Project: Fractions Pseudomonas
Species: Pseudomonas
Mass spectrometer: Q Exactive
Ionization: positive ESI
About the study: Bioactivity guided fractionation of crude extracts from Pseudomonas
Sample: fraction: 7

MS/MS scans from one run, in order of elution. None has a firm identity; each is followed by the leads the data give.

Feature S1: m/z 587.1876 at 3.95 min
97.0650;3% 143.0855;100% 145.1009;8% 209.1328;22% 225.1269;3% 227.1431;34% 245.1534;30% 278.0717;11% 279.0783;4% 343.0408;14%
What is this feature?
Formula candidates: C28H31N2O12+ 0.13. Small ions: 145.1009 C11H13+, 143.0855 C11H11+.

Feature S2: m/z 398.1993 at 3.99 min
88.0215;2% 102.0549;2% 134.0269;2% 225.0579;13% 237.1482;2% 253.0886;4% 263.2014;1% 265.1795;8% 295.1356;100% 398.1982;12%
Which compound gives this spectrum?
Formula candidates: C20H32NO5S+ 0.88. If right, neutral C20H31NO5S, [M+H]+. Assuming C20H32NO5S+: fragments: 295.1356 C16H23O3S+, 265.1795 C16H25O3+, 225.0579 C11H13O3S+.

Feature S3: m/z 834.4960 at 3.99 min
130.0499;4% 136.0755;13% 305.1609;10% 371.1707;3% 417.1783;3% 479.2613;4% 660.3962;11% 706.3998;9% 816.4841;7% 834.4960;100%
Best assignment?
Losses from the precursor: H2O to 816.4841. Small ions: 130.0499 C5H8NO3+.

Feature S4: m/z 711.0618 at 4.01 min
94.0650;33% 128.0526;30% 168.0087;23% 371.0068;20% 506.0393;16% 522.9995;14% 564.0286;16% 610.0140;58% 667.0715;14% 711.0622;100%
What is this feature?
Losses from the precursor: CO2 to 667.0715. Small ions: 94.0650 C6H8N+.

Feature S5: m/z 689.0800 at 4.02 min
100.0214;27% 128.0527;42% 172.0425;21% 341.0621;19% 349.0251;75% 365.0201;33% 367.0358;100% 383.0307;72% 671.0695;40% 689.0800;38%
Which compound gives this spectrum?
Losses from the precursor: H2O to 671.0695.

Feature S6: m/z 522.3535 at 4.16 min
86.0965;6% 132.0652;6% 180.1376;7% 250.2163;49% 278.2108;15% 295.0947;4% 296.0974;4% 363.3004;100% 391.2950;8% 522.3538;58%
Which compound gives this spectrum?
Formula candidates: C26H53NO7P+ 0.27; C28H48N3O6+ 0.18. Small ions: 132.0652 C5H10NO3+, 86.0965 C5H12N+.

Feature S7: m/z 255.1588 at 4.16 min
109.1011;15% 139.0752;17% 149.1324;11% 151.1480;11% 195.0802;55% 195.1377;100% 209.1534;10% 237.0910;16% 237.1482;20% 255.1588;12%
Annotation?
Likely formula C14H22O4 ([M+H]+, ion C14H23O4+). Confidence 0.87.
Assigned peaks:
- m/z 255.1588 C14H23O4+ precursor
- m/z 237.1482 C14H21O3+ (loss of H2O)
- m/z 209.1534 C13H21O2+ (loss of CH2O2)
- m/z 195.1377 C12H19O2+ (loss of C2H4O2)
- m/z 151.1480 C11H19+
- m/z 149.1324 C11H17+
- m/z 139.0752 C8H11O2+
- m/z 109.1011 C8H13+

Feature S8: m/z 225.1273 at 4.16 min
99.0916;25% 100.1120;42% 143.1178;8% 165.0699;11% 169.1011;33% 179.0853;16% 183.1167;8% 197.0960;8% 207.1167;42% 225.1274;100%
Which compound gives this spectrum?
Best ion formula, uncertain: C16H17O+. Confidence 0.81.
Assigned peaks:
- m/z 225.1274 C16H17O+ precursor
- m/z 207.1167 C16H15+ (loss of H2O)
- m/z 197.0960 C14H13O+ (loss of C2H4)
- m/z 183.1167 C14H15+ (loss of C2H2O)
- m/z 179.0853 C14H11+ (loss of C2H6O)
- m/z 169.1011 C13H13+ (loss of C3H4O)
- m/z 165.0699 C13H9+ (loss of C3H8O)
